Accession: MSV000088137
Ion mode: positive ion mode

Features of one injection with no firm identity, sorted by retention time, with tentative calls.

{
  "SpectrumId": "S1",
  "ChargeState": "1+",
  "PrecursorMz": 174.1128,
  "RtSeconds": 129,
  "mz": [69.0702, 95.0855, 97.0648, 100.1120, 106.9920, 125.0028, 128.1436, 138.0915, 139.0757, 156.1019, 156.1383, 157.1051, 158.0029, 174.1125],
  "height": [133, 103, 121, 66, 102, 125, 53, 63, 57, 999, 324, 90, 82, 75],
  "ann": ["C5H9+", "C7H11+ (CH5NO3 lost)", "C6H9O+ (C2H7NO2 lost)", "C6H14N+ (C2H2O3 lost)", "", "", "", "C8H12NO+ (2 H2O lost)", "C8H11O2+ (H2O + NH3 lost)", "C8H14NO2+ (H2O lost)", "", "", "", "C8H16NO3+ precursor"]
}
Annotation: Likely formula C8H15NO3 ([M+H]+, ion C8H16NO3+). Confidence 0.77.

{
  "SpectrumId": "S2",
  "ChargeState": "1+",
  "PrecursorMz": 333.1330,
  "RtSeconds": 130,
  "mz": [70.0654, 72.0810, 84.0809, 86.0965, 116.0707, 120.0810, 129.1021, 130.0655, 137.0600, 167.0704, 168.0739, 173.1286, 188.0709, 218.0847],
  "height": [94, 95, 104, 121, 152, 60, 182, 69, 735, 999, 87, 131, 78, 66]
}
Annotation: The ion at 167.0704 would be the monomer if this is a proton-bound dimer. By mass alone: 173.1286 C8H17N2O2+, 137.0600 C8H9O2+, 130.0655 C9H8N+, 129.1021 C6H13N2O+, 120.0810 C8H10N+, 116.0707 C5H10NO2+, 86.0965 C5H12N+, 84.0809 C5H10N+, 72.0810 C4H10N+, 70.0654 C4H8N+.

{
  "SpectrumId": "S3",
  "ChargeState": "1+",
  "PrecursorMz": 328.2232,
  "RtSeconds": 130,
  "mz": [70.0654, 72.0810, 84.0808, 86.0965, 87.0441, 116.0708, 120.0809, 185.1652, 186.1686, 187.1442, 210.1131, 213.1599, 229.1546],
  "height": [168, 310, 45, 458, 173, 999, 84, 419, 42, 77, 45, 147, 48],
  "ann": ["C4H8N+", "C4H10N+", "C5H10N+", "C5H12N+", "C4H7O2+", "C5H10NO2+", "C8H10N+", "C10H21N2O+", "", "C9H19N2O2+", "C11H16NO3+", "C11H21N2O2+", "C11H21N2O3+ (C5H9NO lost)"]
}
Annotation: [M+H]+ of C16H29N3O4; a weak lead is Leu-Val-Pro, CC(C)CC(N)C(=O)NC(C(=O)N1CCCC1C(=O)O)C(C)C or something close to it. Confidence 0.52.
Ranked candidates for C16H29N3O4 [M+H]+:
- Ile-Val-Pro, CCC(C)C(N)C(=O)NC(C(=O)N1CCCC1C(=O)O)C(C)C 0.10
- Val-Ile-Pro, CCC(C)C(NC(=O)C(N)C(C)C)C(=O)N1CCCC1C(=O)O 0.08
- Leu-Val-Pro, CC(C)CC(N)C(=O)NC(C(=O)N1CCCC1C(=O)O)C(C)C 0.06
- Val-Leu-Pro, CC(C)CC(NC(=O)C(N)C(C)C)C(=O)N1CCCC1C(=O)O 0.04
- not listed 0.72

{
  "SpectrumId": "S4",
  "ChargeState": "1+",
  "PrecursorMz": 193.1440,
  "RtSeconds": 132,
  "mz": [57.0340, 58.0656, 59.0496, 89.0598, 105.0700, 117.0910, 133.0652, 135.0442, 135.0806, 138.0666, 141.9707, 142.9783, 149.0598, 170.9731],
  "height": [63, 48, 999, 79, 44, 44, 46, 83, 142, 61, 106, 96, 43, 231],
  "ann": ["C3H5O+", "", "C3H7O+", "C4H9O2+", "C8H9+ (CH12O4 lost)", "C6H13O2+ (C3H8O2 lost)", "", "", "", "", "", "", "", ""]
}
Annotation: Ion formula probably C9H21O4+. Confidence 0.74.
Ranked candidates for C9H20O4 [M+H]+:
- 2-[2-(2-hydroxypropoxy)propoxy]propan-1-ol, CC(O)COC(C)COC(C)CO 0.16
- 3-[3-(3-hydroxypropoxy)propoxy]propan-1-ol, OCCCOCCCOCCCO 0.11
- not listed 0.73

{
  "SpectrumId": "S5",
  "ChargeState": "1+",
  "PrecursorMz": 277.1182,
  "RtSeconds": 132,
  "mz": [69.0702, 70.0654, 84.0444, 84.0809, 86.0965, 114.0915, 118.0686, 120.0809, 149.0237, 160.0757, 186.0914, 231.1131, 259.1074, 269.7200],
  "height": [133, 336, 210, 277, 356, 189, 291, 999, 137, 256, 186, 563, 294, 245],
  "ann": ["C5H9+", "C4H8N+", "C4H6NO+", "C5H10N+", "C5H12N+", "C6H12NO+", "", "C8H10N+", "C8H5O3+", "C10H10NO+", "C12H12NO+ (C2H5NO3 lost)", "C13H15N2O2+ (CH2O2 lost)", "C14H15N2O3+ (H2O lost)", ""]
}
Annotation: [M+H]+ of C14H16N2O4; a weak lead is 3-(5-benzyl-3,6-dioxopiperazin-2-yl)propanoic acid, O=C(O)CCC1NC(=O)C(Cc2ccccc2)NC1=O or something close to it. Class: Carboxylic acids and derivatives. Confidence 0.62.
Ranked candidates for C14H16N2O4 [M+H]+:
- 3-(5-benzyl-3,6-dioxopiperazin-2-yl)propanoic acid, O=C(O)CCC1NC(=O)C(Cc2ccccc2)NC1=O 0.62
- not listed 0.38

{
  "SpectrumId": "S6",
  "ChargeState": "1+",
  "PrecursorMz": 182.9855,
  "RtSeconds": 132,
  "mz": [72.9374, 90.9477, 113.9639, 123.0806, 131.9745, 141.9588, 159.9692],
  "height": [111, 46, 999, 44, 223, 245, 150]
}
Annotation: Reads as inorganic or metal-containing ion. Confidence 0.80.

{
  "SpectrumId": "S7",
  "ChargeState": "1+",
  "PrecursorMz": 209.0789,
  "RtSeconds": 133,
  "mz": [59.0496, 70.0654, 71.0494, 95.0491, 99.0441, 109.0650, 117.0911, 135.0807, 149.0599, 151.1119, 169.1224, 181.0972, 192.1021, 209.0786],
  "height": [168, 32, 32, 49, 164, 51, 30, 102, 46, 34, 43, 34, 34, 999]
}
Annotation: By mass alone: 117.0911 C6H13O2+, 109.0650 C7H9O+, 99.0441 C5H7O2+, 95.0491 C6H7O+, 71.0494 C4H7O+, 70.0654 C4H8N+, 59.0496 C3H7O+. Possible markers: 70.0654 (proline immonium).

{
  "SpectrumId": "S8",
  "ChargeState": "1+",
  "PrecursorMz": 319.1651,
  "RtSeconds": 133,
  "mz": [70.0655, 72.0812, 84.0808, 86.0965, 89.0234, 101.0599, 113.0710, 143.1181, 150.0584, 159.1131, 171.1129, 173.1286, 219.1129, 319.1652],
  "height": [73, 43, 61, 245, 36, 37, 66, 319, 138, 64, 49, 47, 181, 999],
  "ann": ["C4H8N+", "C4H10N+", "C5H10N+", "C5H12N+", "C3H5O3+", "C5H9O2+", "C5H9N2O+", "C7H15N2O+", "", "C7H15N2O2+", "C8H15N2O2+", "C8H17N2O2+", "C12H15N2O2+", "C17H23N2O4+ precursor"]
}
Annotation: Ion formula probably C17H23N2O4+. This ion alone may not settle the call. Confidence 0.90.

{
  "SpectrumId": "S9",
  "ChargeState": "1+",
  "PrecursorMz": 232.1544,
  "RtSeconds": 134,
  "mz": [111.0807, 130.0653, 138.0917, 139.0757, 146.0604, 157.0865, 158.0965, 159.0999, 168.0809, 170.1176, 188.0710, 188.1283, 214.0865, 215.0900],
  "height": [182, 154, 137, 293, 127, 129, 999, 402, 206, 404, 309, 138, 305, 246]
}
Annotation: The ion is C11H22NO4+. A better scan would help confirm this.

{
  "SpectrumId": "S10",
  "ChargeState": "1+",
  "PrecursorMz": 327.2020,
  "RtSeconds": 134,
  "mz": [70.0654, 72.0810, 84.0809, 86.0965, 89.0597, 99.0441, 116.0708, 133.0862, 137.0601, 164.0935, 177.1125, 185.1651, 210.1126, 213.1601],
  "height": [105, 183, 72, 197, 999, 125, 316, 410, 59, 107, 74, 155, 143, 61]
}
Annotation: By mass alone: 164.0935 C7H10N5+, 133.0862 C6H13O3+, 116.0708 C5H10NO2+, 99.0441 C5H7O2+, 89.0597 C4H9O2+, 86.0965 C5H12N+, 84.0809 C5H10N+, 72.0810 C4H10N+, 70.0654 C4H8N+. Possible markers: 133.0862 (polyethylene glycol unit), 89.0597 (polyethylene glycol unit), 86.0965 (leucine or isoleucine immonium).

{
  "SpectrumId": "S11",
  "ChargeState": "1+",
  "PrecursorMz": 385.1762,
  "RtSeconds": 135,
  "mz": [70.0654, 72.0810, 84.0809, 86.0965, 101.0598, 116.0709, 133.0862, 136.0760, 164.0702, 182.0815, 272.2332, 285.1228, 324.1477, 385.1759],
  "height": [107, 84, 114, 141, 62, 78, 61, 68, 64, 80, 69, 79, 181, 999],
  "ann": ["C4H8N+", "C4H10N+", "C5H10N+", "C5H12N+", "C5H9O2+", "C5H10NO2+", "", "C8H10NO+", "C9H10NO2+", "C9H12NO3+", "", "C16H17N2O3+", "C19H20N2O3+•", "C21H25N2O5+ precursor"]
}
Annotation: Ion formula probably C21H25N2O5+. A better scan would help confirm this. Confidence 0.77.

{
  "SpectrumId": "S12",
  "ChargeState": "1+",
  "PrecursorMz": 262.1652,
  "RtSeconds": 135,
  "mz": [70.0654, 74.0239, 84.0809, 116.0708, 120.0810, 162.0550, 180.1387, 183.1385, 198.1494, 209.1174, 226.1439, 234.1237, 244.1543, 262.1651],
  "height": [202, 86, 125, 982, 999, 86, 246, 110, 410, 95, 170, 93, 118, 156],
  "ann": ["C4H8N+", "C2H4NO2+", "C5H10N+", "C5H10NO2+", "C8H10N+", "", "C11H18NO+ (CH6O4 lost)", "C11H19O2+ (CH5NO3 lost)", "C11H20NO2+ (CH2O2 + H2O lost)", "C12H17O3+ (2 H2O + NH3 lost)", "C12H20NO3+ (2 H2O lost)", "", "C12H22NO4+ (H2O lost)", "C12H24NO5+ precursor"]
}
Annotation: Ion formula probably C12H24NO5+. Confidence 0.59.

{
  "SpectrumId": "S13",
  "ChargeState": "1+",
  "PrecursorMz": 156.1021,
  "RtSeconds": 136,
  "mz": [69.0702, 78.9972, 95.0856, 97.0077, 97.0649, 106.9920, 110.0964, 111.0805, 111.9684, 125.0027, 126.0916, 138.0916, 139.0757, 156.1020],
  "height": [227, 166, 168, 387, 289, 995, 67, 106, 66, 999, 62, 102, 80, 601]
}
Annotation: Likely formula C8H13NO2 ([M+H]+, ion C8H14NO2+). Some main peaks are unassigned, so the spectrum may be mixed.

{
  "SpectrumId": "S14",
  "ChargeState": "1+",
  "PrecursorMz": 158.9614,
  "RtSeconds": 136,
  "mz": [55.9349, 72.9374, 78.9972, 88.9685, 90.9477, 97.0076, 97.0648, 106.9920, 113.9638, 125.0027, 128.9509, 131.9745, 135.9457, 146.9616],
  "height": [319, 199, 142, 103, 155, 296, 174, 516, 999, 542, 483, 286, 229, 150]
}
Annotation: Reads as inorganic or metal-containing ion. Confidence 0.80.

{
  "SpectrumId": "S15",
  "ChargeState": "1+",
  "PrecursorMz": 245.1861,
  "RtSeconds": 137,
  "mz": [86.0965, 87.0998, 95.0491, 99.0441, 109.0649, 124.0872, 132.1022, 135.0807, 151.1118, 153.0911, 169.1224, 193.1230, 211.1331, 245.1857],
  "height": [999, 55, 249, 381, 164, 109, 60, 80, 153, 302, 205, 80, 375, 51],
  "ann": ["C5H12N+", "", "C6H7O+", "C5H7O2+", "C7H9O+", "", "C6H14NO2+", "C9H11O+", "C10H15O+ (C2H10N2O2 lost)", "C9H13O2+ (C3H12N2O lost)", "C10H17O2+ (C2H8N2O lost)", "", "", "C12H25N2O3+ precursor"]
}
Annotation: [M+H]+ of C12H24N2O3; a weak lead is Leucylleucine, CC(C)CC(N)C(=O)NC(CC(C)C)C(=O)O or something close to it. Confidence 0.63.
Ranked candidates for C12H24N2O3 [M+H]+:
- H-Leu-Ile-OH, CCC(C)C(NC(=O)C(N)CC(C)C)C(=O)O 0.06
- Leucylleucine, CC(C)CC(N)C(=O)NC(CC(C)C)C(=O)O 0.05
- not listed 0.89

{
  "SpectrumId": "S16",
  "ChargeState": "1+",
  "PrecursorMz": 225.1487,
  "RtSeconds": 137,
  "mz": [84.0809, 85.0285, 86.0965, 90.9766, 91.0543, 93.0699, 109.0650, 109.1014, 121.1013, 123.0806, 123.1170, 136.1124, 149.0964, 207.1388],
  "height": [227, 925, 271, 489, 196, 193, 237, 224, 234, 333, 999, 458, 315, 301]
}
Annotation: Mass differences fit H2O to 207.1388. By mass alone: 149.0964 C10H13O+, 123.1170 C9H15+, 123.0806 C8H11O+, 121.1013 C9H13+, 109.1014 C8H13+, 109.0650 C7H9O+, 93.0699 C7H9+, 91.0543 C7H7+, 86.0965 C5H12N+, 85.0285 C4H5O2+. Possible markers: 91.0543 (benzyl or tropylium), 86.0965 (leucine or isoleucine immonium).

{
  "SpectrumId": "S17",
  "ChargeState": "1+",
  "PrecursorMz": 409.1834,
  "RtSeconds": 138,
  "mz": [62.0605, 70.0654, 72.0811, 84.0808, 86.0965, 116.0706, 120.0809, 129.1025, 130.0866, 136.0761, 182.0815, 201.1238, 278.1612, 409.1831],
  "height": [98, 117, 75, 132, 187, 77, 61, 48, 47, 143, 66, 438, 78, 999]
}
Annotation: By mass alone: 136.0761 C8H10NO+, 130.0866 C6H12NO2+, 129.1025 C6H13N2O+, 120.0809 C8H10N+, 116.0706 C5H10NO2+, 86.0965 C5H12N+, 84.0808 C5H10N+, 72.0811 C4H10N+, 70.0654 C4H8N+, 62.0605 C2H8NO+. Possible markers: 136.0761 (tyrosine immonium), 86.0965 (leucine or isoleucine immonium), 84.0808 (lysine or pipecolate immonium). Candidate ion formulas, none certain: C17H25N6O6+, score 0.27.

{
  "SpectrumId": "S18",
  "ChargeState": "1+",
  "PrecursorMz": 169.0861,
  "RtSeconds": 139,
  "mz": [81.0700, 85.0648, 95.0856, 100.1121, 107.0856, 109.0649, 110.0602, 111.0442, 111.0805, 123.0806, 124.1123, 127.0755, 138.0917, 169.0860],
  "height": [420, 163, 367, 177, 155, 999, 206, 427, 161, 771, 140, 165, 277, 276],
  "ann": ["C6H9+ (C3H4O3 lost)", "C5H9O+ (C4H4O2 lost)", "C7H11+ (C2H2O3 lost)", "", "C8H11+ (CH2O3 lost)", "C7H9O+ (C2H4O2 lost)", "", "C6H7O2+ (C3H6O lost)", "C7H11O+ (C2H2O2 lost)", "C8H11O+ (CH2O2 lost)", "", "C7H11O2+ (C2H2O lost)", "", "C9H13O3+ precursor"]
}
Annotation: Likely formula C9H12O3 ([M+H]+, ion C9H13O3+). Confidence 0.89.
Ranked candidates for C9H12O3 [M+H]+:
- 3,5-dimethyl-5-(2-oxopropyl)furan-2-one, CC(=O)CC1(C)C=C(C)C(=O)O1 0.07
- 3-methyl-2-(3-oxobutyl)-2H-furan-5-one, CC(=O)CCC1OC(=O)C=C1C 0.07
- 2-(3-oxobutyl)cyclopentane-1,3-dione, CC(=O)CCC1C(=O)CCC1=O 0.04
- CC(=O)CCC1=C(C)COC1=O (in silico) 0.04
- not listed 0.78

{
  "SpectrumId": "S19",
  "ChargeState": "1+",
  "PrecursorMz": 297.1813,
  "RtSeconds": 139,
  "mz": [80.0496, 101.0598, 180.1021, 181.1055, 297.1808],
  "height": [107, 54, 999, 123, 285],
  "ann": ["C5H6N+", "C5H9O2+", "C10H14NO2+", "", "C15H25N2O4+ precursor"]
}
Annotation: Ion formula probably C15H25N2O4+. This ion alone may not settle the call. Confidence 0.69.

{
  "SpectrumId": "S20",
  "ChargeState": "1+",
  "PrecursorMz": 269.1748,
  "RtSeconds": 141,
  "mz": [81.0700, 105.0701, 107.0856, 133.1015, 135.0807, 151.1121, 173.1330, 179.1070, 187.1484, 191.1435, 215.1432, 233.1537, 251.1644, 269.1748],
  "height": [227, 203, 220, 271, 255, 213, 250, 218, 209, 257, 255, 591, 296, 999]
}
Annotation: Mass differences fit H2O to 251.1644, 2 H2O to 233.1537, 3 H2O to 215.1432. By mass alone: 151.1121 C10H15O+, 135.0807 C9H11O+, 133.1015 C10H13+, 107.0856 C8H11+, 105.0701 C8H9+, 81.0700 C6H9+.

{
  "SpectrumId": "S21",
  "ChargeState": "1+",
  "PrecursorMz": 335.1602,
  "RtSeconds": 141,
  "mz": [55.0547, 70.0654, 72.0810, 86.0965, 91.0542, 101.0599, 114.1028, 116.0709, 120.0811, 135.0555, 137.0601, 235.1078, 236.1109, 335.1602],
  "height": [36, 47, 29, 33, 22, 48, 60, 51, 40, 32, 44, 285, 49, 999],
  "ann": ["C4H7+", "C4H8N+", "C4H10N+", "C5H12N+", "C7H7+", "C5H9O2+", "", "C5H10NO2+", "C8H10N+", "C7H7N2O+", "C8H9O2+", "C12H15N2O3+", "", "C17H23N2O5+ precursor"]
}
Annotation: Likely formula C17H22N2O5 ([M+H]+, ion C17H23N2O5+). A better scan would help confirm this. Confidence 0.73.

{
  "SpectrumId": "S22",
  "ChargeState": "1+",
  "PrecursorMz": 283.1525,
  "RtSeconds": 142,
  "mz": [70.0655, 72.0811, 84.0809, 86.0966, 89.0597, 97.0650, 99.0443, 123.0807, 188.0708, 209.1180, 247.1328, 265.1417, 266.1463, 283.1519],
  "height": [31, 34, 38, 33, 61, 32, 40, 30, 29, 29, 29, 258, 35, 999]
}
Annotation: Mass differences fit H2O to 265.1417, 2 H2O to 247.1328. By mass alone: 123.0807 C8H11O+, 99.0443 C5H7O2+, 97.0650 C6H9O+, 89.0597 C4H9O2+, 86.0966 C5H12N+, 84.0809 C5H10N+, 72.0811 C4H10N+, 70.0655 C4H8N+. Possible markers: 89.0597 (polyethylene glycol unit).

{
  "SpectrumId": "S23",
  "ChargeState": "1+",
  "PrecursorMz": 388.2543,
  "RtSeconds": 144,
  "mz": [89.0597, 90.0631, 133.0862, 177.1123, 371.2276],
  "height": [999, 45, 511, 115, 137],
  "ann": ["C4H9O2+", "", "C6H13O3+", "C8H17O4+", "C16H35O9+ (NH3 lost)"]
}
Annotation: Likely Octaethylene glycol, OCCOCCOCCOCCOCCOCCOCCOCCO (C16H34O9, [M+NH4]+). Confidence 0.90.
Ranked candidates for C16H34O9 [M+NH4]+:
- Octaethylene glycol, OCCOCCOCCOCCOCCOCCOCCOCCO 0.90
- not listed 0.10

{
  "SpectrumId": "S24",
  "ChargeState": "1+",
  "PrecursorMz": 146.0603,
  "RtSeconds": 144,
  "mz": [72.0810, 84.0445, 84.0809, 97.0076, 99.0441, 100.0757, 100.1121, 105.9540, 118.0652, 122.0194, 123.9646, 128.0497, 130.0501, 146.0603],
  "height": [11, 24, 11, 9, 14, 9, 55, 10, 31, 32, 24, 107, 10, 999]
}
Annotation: The ion is C9H8NO+.

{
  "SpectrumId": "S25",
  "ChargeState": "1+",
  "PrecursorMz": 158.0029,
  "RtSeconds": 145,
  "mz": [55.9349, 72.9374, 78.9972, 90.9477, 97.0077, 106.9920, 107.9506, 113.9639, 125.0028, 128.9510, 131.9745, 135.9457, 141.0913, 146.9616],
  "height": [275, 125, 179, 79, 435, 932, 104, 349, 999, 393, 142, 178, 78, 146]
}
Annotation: Probably not a sample metabolite as such: iron adduct ion, FeC5H10O2+. A better scan would help confirm this. Confidence 0.95.

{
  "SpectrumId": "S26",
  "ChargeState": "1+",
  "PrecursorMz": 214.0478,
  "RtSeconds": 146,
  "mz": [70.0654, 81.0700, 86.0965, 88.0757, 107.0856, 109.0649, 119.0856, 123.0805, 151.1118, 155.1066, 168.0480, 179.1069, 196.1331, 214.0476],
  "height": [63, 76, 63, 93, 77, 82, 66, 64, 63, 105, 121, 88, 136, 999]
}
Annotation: The ion is C10H9NNaO3+. This ion alone may not settle the call.

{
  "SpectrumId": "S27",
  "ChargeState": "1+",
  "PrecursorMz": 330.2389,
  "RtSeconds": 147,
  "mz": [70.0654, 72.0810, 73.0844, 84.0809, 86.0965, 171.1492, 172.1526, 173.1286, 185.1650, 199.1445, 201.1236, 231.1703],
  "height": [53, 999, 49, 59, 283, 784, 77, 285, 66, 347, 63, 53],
  "ann": ["C4H8N+", "C4H10N+", "", "C5H10N+", "C5H12N+", "C9H19N2O+", "", "C8H17N2O2+", "C10H21N2O+", "C10H19N2O2+", "C9H17N2O3+", "C11H23N2O3+ (C5H9NO lost)"]
}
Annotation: Likely formula C16H31N3O4 ([M+H]+, ion C16H32N3O4+). Confidence 0.96.
Ranked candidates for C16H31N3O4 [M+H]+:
- Val-Val-Leu, CC(C)CC(NC(=O)C(NC(=O)C(N)C(C)C)C(C)C)C(=O)O 0.29
- Val-Val-Ile, CCC(C)C(NC(=O)C(NC(=O)C(N)C(C)C)C(C)C)C(=O)O 0.18
- not listed 0.53

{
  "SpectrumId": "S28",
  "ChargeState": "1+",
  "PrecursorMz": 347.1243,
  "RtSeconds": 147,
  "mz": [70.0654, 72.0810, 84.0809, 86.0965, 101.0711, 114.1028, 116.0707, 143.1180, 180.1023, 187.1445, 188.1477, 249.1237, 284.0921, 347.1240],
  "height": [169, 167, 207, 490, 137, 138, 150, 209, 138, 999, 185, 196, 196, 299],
  "ann": ["C4H8N+", "C4H10N+", "C5H10N+", "C5H12N+", "C4H9N2O+", "", "C5H10NO2+", "", "C10H14NO2+", "", "", "C13H17N2O3+ (C4H2O3 lost)", "C16H14NO4+ (CH5NO2 lost)", "C17H19N2O6+ precursor"]
}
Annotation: Ion formula probably C17H19N2O6+. A better scan would help confirm this. Confidence 0.79.

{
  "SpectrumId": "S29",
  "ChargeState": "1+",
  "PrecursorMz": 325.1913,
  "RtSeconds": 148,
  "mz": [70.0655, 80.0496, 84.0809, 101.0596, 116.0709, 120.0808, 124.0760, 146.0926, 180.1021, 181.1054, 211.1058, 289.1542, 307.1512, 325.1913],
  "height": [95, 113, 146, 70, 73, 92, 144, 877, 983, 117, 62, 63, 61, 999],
  "ann": ["C4H8N+", "C5H6N+", "C5H10N+", "C5H9O2+", "C5H10NO2+", "C8H10N+", "C7H10NO+", "", "C10H14NO2+", "", "", "", "", "C20H25N2O2+ precursor"]
}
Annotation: Ion formula probably C20H25N2O2+. A better scan would help confirm this. Confidence 0.80.
